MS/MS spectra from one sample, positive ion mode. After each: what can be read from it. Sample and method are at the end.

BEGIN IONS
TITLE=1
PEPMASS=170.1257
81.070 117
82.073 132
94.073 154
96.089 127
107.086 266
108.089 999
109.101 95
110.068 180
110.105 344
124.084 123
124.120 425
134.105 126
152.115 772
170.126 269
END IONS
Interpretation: Composition C10H17O2+; not identified further. What was isolated is the M+1 isotope of that ion. Observed at 583 s.

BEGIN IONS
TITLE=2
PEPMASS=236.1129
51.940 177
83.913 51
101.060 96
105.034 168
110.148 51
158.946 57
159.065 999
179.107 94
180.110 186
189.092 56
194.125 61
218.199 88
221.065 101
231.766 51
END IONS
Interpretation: Tentatively triacetin, CC(=O)OCC(COC(C)=O)OC(C)=O (C9H14O6, [M+NH4]+). A better scan would help confirm this. Observed at 586 s.
Chance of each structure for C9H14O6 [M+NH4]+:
- triacetin, CC(=O)OCC(COC(C)=O)OC(C)=O: 0.52
- 1,1-diacetyloxypropan-2-yl acetate, CC(=O)OC(C)C(OC(C)=O)OC(C)=O: 0.18
- not listed: 0.30
Peak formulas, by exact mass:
- 159.065: C7H11O4+
- 105.034: C7H5O+
- 101.060: C5H9O2+

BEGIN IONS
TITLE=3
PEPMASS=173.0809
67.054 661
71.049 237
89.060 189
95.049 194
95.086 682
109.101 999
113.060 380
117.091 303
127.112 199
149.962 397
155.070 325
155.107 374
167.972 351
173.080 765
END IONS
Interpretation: Composition C8H13O4+; not identified further. Observed at 592 s.
Peak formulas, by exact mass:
- 173.080: C8H13O4+ (precursor)
- 155.070: C8H11O3+
- 117.091: C6H13O2+
- 113.060: C6H9O2+
- 95.086: C7H11+
- 95.049: C6H7O+
- 89.060: C4H9O2+
- 71.049: C4H7O+
- 67.054: C5H7+

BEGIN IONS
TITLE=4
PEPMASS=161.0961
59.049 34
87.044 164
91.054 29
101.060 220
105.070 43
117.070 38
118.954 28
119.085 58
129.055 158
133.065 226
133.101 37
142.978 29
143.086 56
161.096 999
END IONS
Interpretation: Composition C11H13O+; not identified further. Observed at 593 s.

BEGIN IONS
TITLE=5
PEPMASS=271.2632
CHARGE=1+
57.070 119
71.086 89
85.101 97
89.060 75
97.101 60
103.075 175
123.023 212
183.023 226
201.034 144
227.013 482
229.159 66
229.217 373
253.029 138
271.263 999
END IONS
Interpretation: Ion formula probably C17H35O2+. Observed at 594 s.

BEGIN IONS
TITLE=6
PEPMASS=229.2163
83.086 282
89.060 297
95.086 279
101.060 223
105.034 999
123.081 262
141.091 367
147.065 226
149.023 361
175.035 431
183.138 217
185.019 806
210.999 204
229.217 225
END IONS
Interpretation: Ion formula probably C14H29O2+. Observed at 594 s.

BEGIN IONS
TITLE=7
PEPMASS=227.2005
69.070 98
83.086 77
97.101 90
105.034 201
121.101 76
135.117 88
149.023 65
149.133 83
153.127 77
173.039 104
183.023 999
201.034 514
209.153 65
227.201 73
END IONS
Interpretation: Ion formula probably C14H27O2+. Much of the strong signal is not assigned to this ion. Observed at 594 s.

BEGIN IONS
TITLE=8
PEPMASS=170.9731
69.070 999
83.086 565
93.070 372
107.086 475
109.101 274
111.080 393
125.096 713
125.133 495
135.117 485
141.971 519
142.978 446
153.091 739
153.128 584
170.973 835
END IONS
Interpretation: Mass differences fit CO to 142.978. Observed at 595 s.

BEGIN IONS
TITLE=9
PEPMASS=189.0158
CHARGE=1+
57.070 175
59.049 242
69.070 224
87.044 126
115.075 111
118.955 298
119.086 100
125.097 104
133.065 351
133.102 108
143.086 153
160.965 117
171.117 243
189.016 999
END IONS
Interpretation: No annotation. Observed at 596 s.

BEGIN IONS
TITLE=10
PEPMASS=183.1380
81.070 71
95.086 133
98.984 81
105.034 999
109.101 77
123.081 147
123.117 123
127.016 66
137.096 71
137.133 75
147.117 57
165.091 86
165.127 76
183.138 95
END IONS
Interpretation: Likely formula C11H18O2 ([M+H]+, ion C11H19O2+). Much of the strong signal is not assigned to this ion. Observed at 597 s.

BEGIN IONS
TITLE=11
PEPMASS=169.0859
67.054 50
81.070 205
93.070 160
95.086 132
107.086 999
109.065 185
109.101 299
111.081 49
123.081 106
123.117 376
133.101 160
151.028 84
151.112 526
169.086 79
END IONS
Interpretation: Likely formula C9H12O3 ([M+H]+, ion C9H13O3+). Observed at 598 s.
Peak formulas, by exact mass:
- 169.086: C9H13O3+ (precursor)
- 123.081: C8H11O+
- 111.081: C7H11O+
- 109.065: C7H9O+
- 107.086: C8H11+
- 95.086: C7H11+
- 93.070: C7H9+
- 81.070: C6H9+
- 67.054: C5H7+

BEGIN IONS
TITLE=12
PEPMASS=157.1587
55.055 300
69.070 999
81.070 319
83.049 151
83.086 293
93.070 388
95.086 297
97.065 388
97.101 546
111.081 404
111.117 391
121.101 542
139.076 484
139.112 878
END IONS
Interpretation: Likely formula C10H20O ([M+H]+, ion C10H21O+). Observed at 598 s.

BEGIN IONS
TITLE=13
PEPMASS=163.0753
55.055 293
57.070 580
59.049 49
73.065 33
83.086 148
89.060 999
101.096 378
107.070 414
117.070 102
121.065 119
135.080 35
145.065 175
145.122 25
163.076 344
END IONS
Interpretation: Composition C10H11O2+; not identified further. Observed at 599 s.

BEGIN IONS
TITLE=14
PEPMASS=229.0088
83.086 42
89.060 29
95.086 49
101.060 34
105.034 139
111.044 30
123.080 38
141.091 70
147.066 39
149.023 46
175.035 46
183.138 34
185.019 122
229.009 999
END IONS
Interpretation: Mass differences fit CO2 to 185.019. Observed at 599 s.

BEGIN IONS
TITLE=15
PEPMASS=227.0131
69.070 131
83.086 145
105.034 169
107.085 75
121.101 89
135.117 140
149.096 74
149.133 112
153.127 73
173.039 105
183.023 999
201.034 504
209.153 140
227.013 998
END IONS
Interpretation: Mass differences fit CO2 to 183.023. Observed at 601 s.

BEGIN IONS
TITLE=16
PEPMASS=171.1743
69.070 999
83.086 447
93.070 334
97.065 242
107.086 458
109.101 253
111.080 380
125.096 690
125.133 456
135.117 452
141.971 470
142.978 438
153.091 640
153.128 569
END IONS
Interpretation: Likely formula C11H22O ([M+H]+, ion C11H23O+). Much of the strong signal is not assigned to this ion. Observed at 601 s.

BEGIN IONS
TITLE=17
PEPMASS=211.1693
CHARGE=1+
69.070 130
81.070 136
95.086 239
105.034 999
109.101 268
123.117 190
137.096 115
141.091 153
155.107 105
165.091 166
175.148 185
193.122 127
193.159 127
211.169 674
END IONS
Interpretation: Composition C13H23O2+; not identified further. Observed at 602 s.
Peak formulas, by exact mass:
- 211.169: C13H23O2+ (precursor)
- 193.159: C13H21O+
- 175.148: C13H19+
- 155.107: C9H15O2+
- 141.091: C8H13O2+
- 137.096: C9H13O+
- 123.117: C9H15+
- 109.101: C8H13+
- 95.086: C7H11+
- 81.070: C6H9+
- 69.070: C5H9+

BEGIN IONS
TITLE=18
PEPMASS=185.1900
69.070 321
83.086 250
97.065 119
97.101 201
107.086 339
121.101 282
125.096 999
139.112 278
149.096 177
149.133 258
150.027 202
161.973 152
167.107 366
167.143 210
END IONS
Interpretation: Likely formula C12H24O ([M+H]+, ion C12H25O+). Much of the strong signal is not assigned to this ion. Observed at 603 s.

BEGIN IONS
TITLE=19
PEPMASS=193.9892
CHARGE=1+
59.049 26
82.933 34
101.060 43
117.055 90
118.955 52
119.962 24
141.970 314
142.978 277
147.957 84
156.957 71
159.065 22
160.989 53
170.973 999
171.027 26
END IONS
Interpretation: Likely inorganic or metal-containing ion. Observed at 604 s.

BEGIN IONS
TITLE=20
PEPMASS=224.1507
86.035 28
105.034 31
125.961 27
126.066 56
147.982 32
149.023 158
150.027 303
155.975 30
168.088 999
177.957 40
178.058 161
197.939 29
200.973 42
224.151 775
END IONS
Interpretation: Ion formula probably C10H18N5O+. This spectrum alone may not be enough to confirm it. Observed at 604 s.
Chance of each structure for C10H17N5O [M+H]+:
- CC(C)(C)Nc1nc(NC2CC2)nc(=O)[nH]1: 0.14
- C=CCOc1nc(N)nc(NC(C)(C)C)n1 (in silico): 0.09
- not listed: 0.77
Peak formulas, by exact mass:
- 224.151: C10H18N5O+ (precursor)
- 168.088: C6H10N5O+
- 126.066: C5H8N3O+

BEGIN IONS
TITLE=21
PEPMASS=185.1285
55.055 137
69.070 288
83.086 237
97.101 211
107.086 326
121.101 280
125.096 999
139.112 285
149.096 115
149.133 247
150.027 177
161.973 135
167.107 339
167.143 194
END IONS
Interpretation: Likely formula C9H16N2O2 ([M+H]+, ion C9H17N2O2+). Observed at 604 s.
Peak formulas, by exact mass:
- 125.096: C8H13O+
- 107.086: C8H11+
- 97.101: C7H13+
- 83.086: C6H11+
- 69.070: C5H9+
- 55.055: C4H7+

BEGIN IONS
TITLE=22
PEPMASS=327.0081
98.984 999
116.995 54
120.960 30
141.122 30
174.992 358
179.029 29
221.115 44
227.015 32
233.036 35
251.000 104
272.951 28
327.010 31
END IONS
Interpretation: Ion formula probably C9H19Cl3O4P+. Class: Organic phosphoric acids and derivatives. Observed at 605 s.
Chance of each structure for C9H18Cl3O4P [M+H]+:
- Tris(1-chloro-2-propyl)phosphate, CC(CCl)OP(=O)(OC(C)CCl)OC(C)CCl: 0.30
- Tris(2-chloropropyl) phosphate, CC(Cl)COP(=O)(OCC(C)Cl)OCC(C)Cl: 0.04
- not listed: 0.66

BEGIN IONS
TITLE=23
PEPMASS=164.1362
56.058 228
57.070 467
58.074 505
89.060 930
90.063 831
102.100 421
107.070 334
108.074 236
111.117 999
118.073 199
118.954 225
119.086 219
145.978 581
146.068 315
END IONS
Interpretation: Mass differences fit C4H8 to 108.074. Observed at 605 s.

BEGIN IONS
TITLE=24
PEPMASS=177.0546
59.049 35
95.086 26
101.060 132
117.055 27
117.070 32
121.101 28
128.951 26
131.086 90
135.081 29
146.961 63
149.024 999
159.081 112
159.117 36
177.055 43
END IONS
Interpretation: [M+H-H2O]+ of C10H10O4; a weak lead is Monoethyl phthalate, CCOC(=O)c1ccccc1C(=O)O or something close to it. Observed at 606 s.
Chance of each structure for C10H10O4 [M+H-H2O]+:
- Monoethyl phthalate, CCOC(=O)c1ccccc1C(=O)O: 0.27
- not listed: 0.73
Peak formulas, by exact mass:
- 177.055: C10H9O3+ (precursor)
- 149.024: C8H5O3+

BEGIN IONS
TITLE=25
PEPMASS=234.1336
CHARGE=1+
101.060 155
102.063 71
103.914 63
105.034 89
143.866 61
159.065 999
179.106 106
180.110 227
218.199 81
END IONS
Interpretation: Likely formula C10H16O5 ([M+NH4]+, ion C10H20NO5+). Observed at 608 s.
Peak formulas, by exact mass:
- 159.065: C7H11O4+
- 105.034: C7H5O+
- 101.060: C5H9O2+

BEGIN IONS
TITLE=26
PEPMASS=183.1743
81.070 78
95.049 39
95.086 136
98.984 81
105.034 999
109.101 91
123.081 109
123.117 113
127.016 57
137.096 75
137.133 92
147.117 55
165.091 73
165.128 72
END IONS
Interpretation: Likely formula C12H22O ([M+H]+, ion C12H23O+). Much of the strong signal is not assigned to this ion. Observed at 609 s.

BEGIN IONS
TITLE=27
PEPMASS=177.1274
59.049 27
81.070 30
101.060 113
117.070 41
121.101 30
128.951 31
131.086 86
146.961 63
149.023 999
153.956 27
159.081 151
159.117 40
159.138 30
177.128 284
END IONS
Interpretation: Ion formula probably C12H17O+. This spectrum alone may not be enough to confirm it. Much of the strong signal is not assigned to this ion. Observed at 613 s.

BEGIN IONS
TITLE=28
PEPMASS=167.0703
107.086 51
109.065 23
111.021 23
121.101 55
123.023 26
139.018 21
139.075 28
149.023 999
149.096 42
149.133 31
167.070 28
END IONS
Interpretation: Likely formula C9H10O3 ([M+H]+, ion C9H11O3+). Much of the strong signal is not assigned to this ion. Observed at 614 s.

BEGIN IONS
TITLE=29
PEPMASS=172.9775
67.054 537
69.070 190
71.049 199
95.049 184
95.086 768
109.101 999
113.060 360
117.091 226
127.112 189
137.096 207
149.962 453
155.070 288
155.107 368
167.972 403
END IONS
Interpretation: Unknown. Observed at 617 s.

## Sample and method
Sample metadata: method: laboratory 24; run type: blank
Title: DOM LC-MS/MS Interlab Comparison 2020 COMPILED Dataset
